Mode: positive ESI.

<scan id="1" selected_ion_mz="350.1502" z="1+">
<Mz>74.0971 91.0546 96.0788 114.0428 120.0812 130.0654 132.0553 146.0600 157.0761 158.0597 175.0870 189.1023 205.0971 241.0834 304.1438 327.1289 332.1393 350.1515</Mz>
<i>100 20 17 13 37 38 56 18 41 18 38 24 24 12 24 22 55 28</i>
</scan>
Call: Tentatively O=C1NC(Cc2ccccc2)C(=O)N2C1CC1(O)c3ccccc3NC21 or a related isomer (C20H19N3O3, [M+H]+). RT 2.2 min.
Annotated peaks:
- m/z 74.0971 C4H12N+
- m/z 91.0546 C7H7+
- m/z 120.0812 C8H10N+
- m/z 130.0654 C9H8N+
- m/z 132.0553 C7H6N3+
- m/z 146.0600 C9H8NO+
- m/z 157.0761 C10H9N2+
- m/z 158.0597 C10H8NO+
- m/z 175.0870 C10H11N2O+
- m/z 189.1023 C11H13N2O+
- m/z 205.0971 C11H13N2O2+
- m/z 332.1393 C20H18N3O2+ (loss of H2O)
- m/z 350.1515 precursor
Possible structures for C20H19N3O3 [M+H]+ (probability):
- O=C1NC(Cc2ccccc2)C(=O)N2C1CC1(O)c3ccccc3NC21 0.64
- other 0.36

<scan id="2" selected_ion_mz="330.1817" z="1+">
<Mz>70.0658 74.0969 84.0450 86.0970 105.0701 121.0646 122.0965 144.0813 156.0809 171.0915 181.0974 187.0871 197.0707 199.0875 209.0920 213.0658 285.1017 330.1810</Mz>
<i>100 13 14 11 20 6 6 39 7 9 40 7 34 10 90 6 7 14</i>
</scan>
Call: Ion formula probably C18H24N3O3+. This ion alone may not settle the call. RT 2.3 min.
Annotated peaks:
- m/z 70.0658 C4H8N+
- m/z 74.0969 C4H12N+
- m/z 84.0450 C4H6NO+
- m/z 86.0970 C5H12N+
- m/z 105.0701 C8H9+
- m/z 121.0646 C8H9O+
- m/z 122.0965 C8H12N+
- m/z 144.0813 C10H10N+
- m/z 156.0809 C11H10N+
- m/z 171.0915 C11H11N2+
- m/z 181.0974 C9H13N2O2+
- m/z 187.0871 C11H11N2O+
- m/z 197.0707 C12H9N2O+
- m/z 199.0875 C12H11N2O+
- m/z 209.0920 C10H13N2O3+
- m/z 213.0658 C12H9N2O2+
- m/z 330.1810 precursor

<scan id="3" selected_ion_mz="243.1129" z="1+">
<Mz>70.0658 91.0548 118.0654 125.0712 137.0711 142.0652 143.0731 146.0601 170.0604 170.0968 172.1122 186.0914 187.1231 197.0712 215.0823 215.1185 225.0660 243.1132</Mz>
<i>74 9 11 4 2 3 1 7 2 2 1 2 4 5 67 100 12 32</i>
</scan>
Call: Ion C14H15N2O2+, likely [M+H]+ of C14H14N2O2; structure open. RT 2.3 min.
Annotated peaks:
- m/z 70.0658 C4H8N+
- m/z 91.0548 C7H7+
- m/z 118.0654 C8H8N+
- m/z 125.0712 C6H9N2O+
- m/z 146.0601 C9H8NO+ (loss of C5H7NO)
- m/z 197.0712 C12H9N2O+ (loss of C2H6O)
- m/z 215.0823 C12H11N2O2+ (loss of C2H4)
- m/z 215.1185 C13H15N2O+ (loss of CO)
- m/z 243.1132 precursor
Possible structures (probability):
- O=C1NC(=Cc2ccccc2)C(=O)N2CCCC12 as [M+H]+ 0.47
- O=C1NC(C(O)c2ccccc2)C(=O)N2CCCC12 as [M+H-H2O]+ 0.04
- other 0.49

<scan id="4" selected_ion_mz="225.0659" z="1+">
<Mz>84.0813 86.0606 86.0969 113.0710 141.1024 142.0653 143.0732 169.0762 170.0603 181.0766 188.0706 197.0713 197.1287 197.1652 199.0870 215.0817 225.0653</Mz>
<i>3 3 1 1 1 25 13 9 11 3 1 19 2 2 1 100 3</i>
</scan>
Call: Precursor loses CO to 197.0713. Small ions: 142.0653 C10H8N+. RT 2.3 min.

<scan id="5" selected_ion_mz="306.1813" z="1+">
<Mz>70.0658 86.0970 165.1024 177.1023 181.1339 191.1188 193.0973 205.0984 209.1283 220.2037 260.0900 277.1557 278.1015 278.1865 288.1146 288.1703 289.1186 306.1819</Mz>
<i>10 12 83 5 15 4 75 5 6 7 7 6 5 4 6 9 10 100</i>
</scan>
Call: Ion formula probably C16H24N3O3+. RT 2.3 min.
Annotated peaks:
- m/z 70.0658 C4H8N+
- m/z 86.0970 C5H12N+
- m/z 165.1024 C9H13N2O+
- m/z 177.1023 C10H13N2O+
- m/z 181.1339 C10H17N2O+
- m/z 191.1188 C11H15N2O+
- m/z 193.0973 C10H13N2O2+
- m/z 205.0984 C11H13N2O2+
- m/z 209.1283 C11H17N2O2+ (loss of C5H7NO)
- m/z 277.1557 C15H21N2O3+ (loss of CH3N)
- m/z 278.1865 C15H24N3O2+ (loss of CO)
- m/z 288.1703 C16H22N3O2+ (loss of H2O)
- m/z 306.1819 precursor

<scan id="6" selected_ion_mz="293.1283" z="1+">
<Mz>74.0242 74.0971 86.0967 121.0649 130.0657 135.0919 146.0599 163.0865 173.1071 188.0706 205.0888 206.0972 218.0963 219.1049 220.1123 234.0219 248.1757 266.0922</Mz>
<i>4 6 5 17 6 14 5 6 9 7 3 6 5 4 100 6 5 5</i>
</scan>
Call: [M+H]+ of C18H16N2O2, probably O=C(O)C1Cc2c([nH]c3ccccc23)C(c2ccccc2)N1. RT 2.3 min.
Annotated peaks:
- m/z 74.0242 C2H4NO2+
- m/z 121.0649 C8H9O+
- m/z 130.0657 C9H8N+ indolylmethyl (quinolinium)
- m/z 135.0919 C8H11N2+
- m/z 146.0599 C9H8NO+
- m/z 163.0865 C9H11N2O+
- m/z 173.1071 C11H13N2+
- m/z 188.0706 C11H10NO2+
- m/z 206.0972 C15H12N+ (loss of C3H5NO2)
- m/z 218.0963 C16H12N+ (loss of C2H5NO2)
- m/z 220.1123 C16H14N+ (loss of C2H3NO2)
Possible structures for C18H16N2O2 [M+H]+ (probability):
- O=C(O)C1Cc2c([nH]c3ccccc23)C(c2ccccc2)N1 0.75
- other 0.25

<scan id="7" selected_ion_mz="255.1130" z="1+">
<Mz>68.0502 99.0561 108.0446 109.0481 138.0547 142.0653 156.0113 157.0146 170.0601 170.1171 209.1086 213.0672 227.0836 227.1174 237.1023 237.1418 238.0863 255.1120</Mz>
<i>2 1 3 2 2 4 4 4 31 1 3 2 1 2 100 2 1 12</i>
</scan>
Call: Ion C15H15N2O2+, likely [M+H]+ of C15H14N2O2; structure open. RT 2.3 min.
Annotated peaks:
- m/z 142.0653 C10H8N+
- m/z 170.0601 C11H8NO+ (loss of C4H7NO)
- m/z 237.1023 C15H13N2O+ (loss of H2O)
- m/z 255.1120 precursor

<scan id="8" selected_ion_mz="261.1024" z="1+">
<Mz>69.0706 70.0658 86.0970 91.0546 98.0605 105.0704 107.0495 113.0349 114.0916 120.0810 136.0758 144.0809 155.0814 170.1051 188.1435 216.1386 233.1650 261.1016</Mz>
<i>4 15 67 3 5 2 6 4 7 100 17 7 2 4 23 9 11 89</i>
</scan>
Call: Small ions: 136.0758 C8H10NO+, 120.0810 C8H10N+, 114.0916 C6H12NO+, 107.0495 C7H7O+, 86.0970 C5H12N+. Often a marker: 136.0758 (tyrosine immonium), 120.0810 (phenylalanine immonium), 86.0970 (leucine or isoleucine immonium); isomers are possible. Candidate ion formulas, none certain: C17H13N2O+ (score 0.69, explains 60%). Top candidate: [M+H]+ of C17H12N2O. RT 2.3 min.

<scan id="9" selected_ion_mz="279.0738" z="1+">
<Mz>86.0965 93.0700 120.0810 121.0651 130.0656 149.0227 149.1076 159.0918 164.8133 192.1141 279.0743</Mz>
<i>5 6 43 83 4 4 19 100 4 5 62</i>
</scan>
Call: Ion C14H12N2NaO3+, likely [M+Na]+ of C14H12N2O3; structure open. This ion alone may not settle the call. RT 2.3 min.
Annotated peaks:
- m/z 93.0700 C7H9+
- m/z 120.0810 C8H10N+
- m/z 121.0651 C8H9O+
- m/z 130.0656 C9H8N+
- m/z 149.0227 C8H5O3+
- m/z 159.0918 C10H11N2+
- m/z 279.0743 precursor

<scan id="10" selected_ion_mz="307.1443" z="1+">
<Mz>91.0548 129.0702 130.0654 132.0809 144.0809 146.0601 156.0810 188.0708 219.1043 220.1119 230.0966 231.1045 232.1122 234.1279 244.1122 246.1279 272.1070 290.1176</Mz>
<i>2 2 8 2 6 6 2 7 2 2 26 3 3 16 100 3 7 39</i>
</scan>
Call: [M+H]+ of C19H18N2O2, probably O=C(O)C1Cc2c([nH]c3ccccc23)C(Cc2ccccc2)N1. RT 2.4 min.
Annotated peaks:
- m/z 130.0654 C9H8N+ indolylmethyl (quinolinium)
- m/z 144.0809 C10H10N+
- m/z 146.0601 C9H8NO+
- m/z 188.0708 C11H10NO2+
- m/z 230.0966 C17H12N+ (loss of C2H7NO2)
- m/z 234.1279 C17H16N+ (loss of C2H3NO2)
- m/z 244.1122 C18H14N+ (loss of CH5NO2)
- m/z 272.1070 C19H14NO+ (loss of H2O + NH3)
- m/z 290.1176 C19H16NO2+ (loss of NH3)
Possible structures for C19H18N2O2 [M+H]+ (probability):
- O=C(O)C1Cc2c([nH]c3ccccc23)C(Cc2ccccc2)N1 0.70
- other 0.30

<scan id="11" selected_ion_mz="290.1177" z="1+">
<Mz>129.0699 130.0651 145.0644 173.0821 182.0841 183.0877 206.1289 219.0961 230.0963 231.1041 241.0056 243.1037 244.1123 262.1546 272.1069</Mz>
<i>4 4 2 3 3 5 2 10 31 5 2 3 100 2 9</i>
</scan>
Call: Ion C19H16NO2+, likely [M+H]+ of C19H15NO2; structure open. RT 2.4 min.
Annotated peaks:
- m/z 130.0651 C9H8N+
- m/z 230.0963 C17H12N+ (loss of C2H4O2)
- m/z 244.1123 C18H14N+ (loss of CH2O2)
- m/z 272.1069 C19H14NO+ (loss of H2O)

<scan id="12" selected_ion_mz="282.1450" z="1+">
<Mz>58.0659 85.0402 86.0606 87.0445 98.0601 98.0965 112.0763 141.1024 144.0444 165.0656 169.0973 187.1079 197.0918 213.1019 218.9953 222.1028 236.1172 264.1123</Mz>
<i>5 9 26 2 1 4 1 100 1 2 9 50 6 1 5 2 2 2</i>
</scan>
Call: Ion C13H20N3O4+, likely [M+H]+ of C13H19N3O4; structure open. RT 2.4 min.
Annotated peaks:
- m/z 58.0659 C3H8N+
- m/z 85.0402 C3H5N2O+
- m/z 86.0606 C4H8NO+
- m/z 141.1024 C7H13N2O+
- m/z 169.0973 C8H13N2O2+
- m/z 187.1079 C8H15N2O3+ (loss of C5H5NO)
- m/z 197.0918 C9H13N2O3+ (loss of C4H7NO)
Possible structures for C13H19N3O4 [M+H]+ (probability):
- CC(C)CC1NC(=O)N(CC(=O)N2CCCC2=O)C1=O (in silico) 0.16
- other 0.84

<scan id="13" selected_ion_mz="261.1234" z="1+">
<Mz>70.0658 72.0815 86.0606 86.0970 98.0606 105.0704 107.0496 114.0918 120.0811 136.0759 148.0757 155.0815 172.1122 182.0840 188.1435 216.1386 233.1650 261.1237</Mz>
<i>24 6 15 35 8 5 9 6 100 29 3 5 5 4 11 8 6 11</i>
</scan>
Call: Likely cyclo(tyrosyl-prolyl), O=C1NC(Cc2ccc(O)cc2)C(=O)N2CCCC12 or a close isomer (C14H16N2O3, [M+H]+). RT 2.5 min.
Annotated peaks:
- m/z 70.0658 C4H8N+
- m/z 72.0815 C4H10N+
- m/z 86.0606 C4H8NO+
- m/z 86.0970 C5H12N+
- m/z 98.0606 C5H8NO+
- m/z 105.0704 C8H9+
- m/z 107.0496 C7H7O+
- m/z 114.0918 C6H12NO+
- m/z 120.0811 C8H10N+
- m/z 136.0759 C8H10NO+
- m/z 155.0815 C7H11N2O2+
- m/z 172.1122 C12H14N+ (loss of C2H3NO3)
- m/z 261.1237 precursor
Possible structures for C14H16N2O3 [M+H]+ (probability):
- cyclo(tyrosyl-prolyl), O=C1NC(Cc2ccc(O)cc2)C(=O)N2CCCC12 0.87
- O=C1NC2CCCN(C2=O)C1Cc1ccc(O)cc1 0.06
- other 0.07

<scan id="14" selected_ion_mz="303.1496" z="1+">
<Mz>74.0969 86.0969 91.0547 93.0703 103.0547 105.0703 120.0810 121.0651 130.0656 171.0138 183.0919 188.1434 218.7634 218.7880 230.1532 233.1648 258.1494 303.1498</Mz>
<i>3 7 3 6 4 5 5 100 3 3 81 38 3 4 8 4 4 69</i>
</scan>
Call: Small ions: 121.0651 C8H9O+, 93.0703 C7H9+, 86.0969 C5H12N+. RT 2.5 min.

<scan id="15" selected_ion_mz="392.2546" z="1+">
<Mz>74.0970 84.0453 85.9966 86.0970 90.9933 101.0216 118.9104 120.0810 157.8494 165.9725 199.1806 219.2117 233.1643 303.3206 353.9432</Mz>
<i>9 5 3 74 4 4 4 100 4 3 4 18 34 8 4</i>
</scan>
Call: Tentatively Phe-Leu-Leu, CC(C)CC(NC(=O)C(CC(C)C)NC(=O)C(N)Cc1ccccc1)C(=O)O or a related isomer (C21H33N3O4, [M+H]+). RT 2.5 min.
Annotated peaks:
- m/z 74.0970 C4H12N+
- m/z 84.0453 C4H6NO+
- m/z 86.0970 C5H12N+
- m/z 120.0810 C8H10N+
- m/z 199.1806 C11H23N2O+
- m/z 219.2117 C16H27+

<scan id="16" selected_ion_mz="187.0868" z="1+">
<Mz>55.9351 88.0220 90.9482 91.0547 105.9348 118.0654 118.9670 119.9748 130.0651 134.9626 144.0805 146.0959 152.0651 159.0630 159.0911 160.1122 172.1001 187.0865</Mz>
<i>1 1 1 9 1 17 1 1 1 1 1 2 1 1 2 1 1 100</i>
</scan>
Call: Ion formula probably C11H11N2O+. RT 2.5 min.
Annotated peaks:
- m/z 91.0547 C7H7+ (loss of C4H4N2O)
- m/z 118.0654 C8H8N+ (loss of C3H3NO)
- m/z 130.0651 C9H8N+ (loss of C2H3NO)
- m/z 144.0805 C10H10N+ (loss of HNCO)
- m/z 159.0911 C10H11N2+ (loss of CO)
- m/z 187.0865 precursor
Possible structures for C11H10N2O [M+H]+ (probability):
- 4-benzylidene-2-methyl-1H-imidazol-5-one, CC1=NC(=Cc2ccccc2)C(=O)N1 0.19
- other 0.81

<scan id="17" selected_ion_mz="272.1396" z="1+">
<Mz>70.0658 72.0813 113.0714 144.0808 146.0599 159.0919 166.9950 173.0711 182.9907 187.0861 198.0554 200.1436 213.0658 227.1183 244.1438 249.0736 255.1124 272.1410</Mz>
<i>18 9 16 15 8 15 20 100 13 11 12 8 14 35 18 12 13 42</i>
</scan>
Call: Ion formula probably C15H18N3O2+. RT 2.5 min.
Annotated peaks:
- m/z 70.0658 C4H8N+
- m/z 72.0813 C4H10N+
- m/z 113.0714 C5H9N2O+
- m/z 144.0808 C10H10N+
- m/z 146.0599 C9H8NO+
- m/z 159.0919 C10H11N2+
- m/z 173.0711 C10H9N2O+ (loss of C5H9NO)
- m/z 187.0861 C11H11N2O+ (loss of C4H7NO)
- m/z 198.0554 C12H8NO2+ (loss of C3H10N2)
- m/z 200.1436 C14H18N+ (loss of CN2O2)
- m/z 213.0658 C12H9N2O2+ (loss of C3H9N)
- m/z 227.1183 C14H15N2O+ (loss of CH3NO)
- m/z 255.1124 C15H15N2O2+ (loss of NH3)
- m/z 272.1410 precursor

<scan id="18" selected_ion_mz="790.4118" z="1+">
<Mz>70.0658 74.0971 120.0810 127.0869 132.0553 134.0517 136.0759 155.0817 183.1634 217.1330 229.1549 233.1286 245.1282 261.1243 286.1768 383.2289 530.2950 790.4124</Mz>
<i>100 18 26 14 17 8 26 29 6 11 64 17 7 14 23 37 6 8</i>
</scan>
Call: Tentatively CCC(C)C(NC(=O)C1CCCN1C(=O)CNC(=O)C1CCCN1C(=O)C(Cc1ccccc1)NC(=O)C1CCCN1C(=O)C(N)Cc1ccc(O)cc1)C(=O)O or a related isomer (C41H55N7O9, [M+H]+). RT 2.6 min.
Annotated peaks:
- m/z 70.0658 C4H8N+
- m/z 74.0971 C4H12N+
- m/z 120.0810 C8H10N+
- m/z 127.0869 C6H11N2O+
- m/z 132.0553 C7H6N3+
- m/z 136.0759 C8H10NO+
- m/z 155.0817 C7H11N2O2+
- m/z 229.1549 C11H21N2O3+
- m/z 233.1286 C13H17N2O2+
- m/z 245.1282 C14H17N2O2+
- m/z 261.1243 C14H17N2O3+
- m/z 286.1768 C13H24N3O4+
- m/z 530.2950 C22H40N7O8+
- m/z 790.4124 precursor
Possible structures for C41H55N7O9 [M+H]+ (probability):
- CCC(C)C(NC(=O)C1CCCN1C(=O)CNC(=O)C1CCCN1C(=O)C(Cc1ccccc1)NC(=O)C1CCCN1C(=O)C(N)Cc1ccc(O)cc1)C(=O)O 0.68
- CC(C)CC(NC(=O)C1CCCN1C(=O)CNC(=O)C1CCCN1C(=O)C(Cc1ccccc1)NC(=O)C1CCCN1C(=O)C(N)Cc1ccc(O)cc1)C(=O)O (in silico) 0.03
- other 0.29

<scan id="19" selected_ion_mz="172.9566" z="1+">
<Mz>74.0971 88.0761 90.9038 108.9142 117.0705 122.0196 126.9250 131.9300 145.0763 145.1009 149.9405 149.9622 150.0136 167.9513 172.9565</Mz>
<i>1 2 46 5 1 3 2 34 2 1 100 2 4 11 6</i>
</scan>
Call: Likely inorganic or metal-containing ion. RT 2.6 min.

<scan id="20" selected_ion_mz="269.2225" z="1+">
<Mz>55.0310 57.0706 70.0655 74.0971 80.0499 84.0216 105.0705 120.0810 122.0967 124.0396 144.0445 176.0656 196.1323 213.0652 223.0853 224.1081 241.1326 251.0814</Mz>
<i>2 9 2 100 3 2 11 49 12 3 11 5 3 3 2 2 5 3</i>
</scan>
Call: Candidate ion formulas, none certain: C15H29N2O2+ (score 0.69, explains 63%). Assuming C15H29N2O2+: fragment formulas: 122.0967 C8H12N+, 120.0810 C8H10N+, 105.0705 C8H9+, 74.0971 C4H12N+, 57.0706 C4H9+. RT 2.6 min.

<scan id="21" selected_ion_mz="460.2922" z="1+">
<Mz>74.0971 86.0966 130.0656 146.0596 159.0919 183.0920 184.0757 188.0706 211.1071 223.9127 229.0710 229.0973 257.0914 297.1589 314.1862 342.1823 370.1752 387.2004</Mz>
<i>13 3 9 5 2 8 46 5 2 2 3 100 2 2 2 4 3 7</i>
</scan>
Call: Small ions: 130.0656 C9H8N+. RT 2.6 min.

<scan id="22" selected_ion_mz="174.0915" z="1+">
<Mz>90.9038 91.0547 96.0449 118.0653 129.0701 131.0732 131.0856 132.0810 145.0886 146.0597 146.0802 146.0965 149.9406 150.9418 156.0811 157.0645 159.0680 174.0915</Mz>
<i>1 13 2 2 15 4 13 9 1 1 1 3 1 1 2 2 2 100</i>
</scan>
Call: Ion C11H12NO+, likely [M+H]+ of C11H11NO; structure open. RT 2.6 min.
Annotated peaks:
- m/z 91.0547 C7H7+ (loss of C4H5NO)
- m/z 96.0449 C5H6NO+ (loss of C6H6)
- m/z 118.0653 C8H8N+ (loss of C3H4O)
- m/z 129.0701 C10H9+ (loss of CH3NO)
- m/z 131.0856 C10H11+ (loss of HNCO)
- m/z 132.0810 C9H10N+ (loss of C2H2O)
- m/z 146.0597 C9H8NO+ (loss of C2H4)
- m/z 146.0965 C10H12N+ (loss of CO)
- m/z 156.0811 C11H10N+ (loss of H2O)
- m/z 157.0645 C11H9O+ (loss of NH3)
- m/z 159.0680 C10H9NO+•
- m/z 174.0915 precursor

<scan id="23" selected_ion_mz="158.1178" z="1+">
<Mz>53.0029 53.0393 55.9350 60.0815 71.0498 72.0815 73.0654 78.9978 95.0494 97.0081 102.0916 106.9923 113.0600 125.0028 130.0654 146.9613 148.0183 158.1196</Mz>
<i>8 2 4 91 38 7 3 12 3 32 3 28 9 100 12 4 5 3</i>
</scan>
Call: Ion formula probably C8H16NO2+. RT 2.6 min.

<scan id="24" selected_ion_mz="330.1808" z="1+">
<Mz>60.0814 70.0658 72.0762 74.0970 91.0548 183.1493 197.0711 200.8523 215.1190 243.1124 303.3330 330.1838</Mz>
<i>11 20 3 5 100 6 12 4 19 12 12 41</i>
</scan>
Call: Ion formula probably C18H24N3O3+. RT 2.6 min.
Annotated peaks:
- m/z 60.0814 C3H10N+
- m/z 70.0658 C4H8N+
- m/z 74.0970 C4H12N+
- m/z 91.0548 C7H7+
- m/z 183.1493 C10H19N2O+
- m/z 197.0711 C12H9N2O+
- m/z 215.1190 C13H15N2O+
- m/z 243.1124 C14H15N2O2+ (loss of C4H9NO)
- m/z 330.1838 precursor

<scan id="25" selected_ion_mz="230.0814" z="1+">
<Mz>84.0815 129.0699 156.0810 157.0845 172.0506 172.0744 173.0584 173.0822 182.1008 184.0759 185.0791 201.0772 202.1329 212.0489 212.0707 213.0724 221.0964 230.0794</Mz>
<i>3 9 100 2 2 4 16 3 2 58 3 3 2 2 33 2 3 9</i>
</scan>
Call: Precursor loses H2O to 212.0707, CH2O2 to 184.0759, C2H2O3 to 156.0810. Candidate ion formulas, none certain: C13H12NO3+ (score 0.98, explains 52%). Top candidate: [M+H]+ of C13H11NO3. Assuming C13H12NO3+: fragment formulas: 212.0707 C13H10NO2+, 184.0759 C12H10NO+, 156.0810 C11H10N+, 129.0699 C10H9+. RT 2.7 min.

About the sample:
Organism or sample type: Bacillus subtilis
Treatment: sulfadimethoxine
Title: ChemProp2-Xenobiotic Metabolism
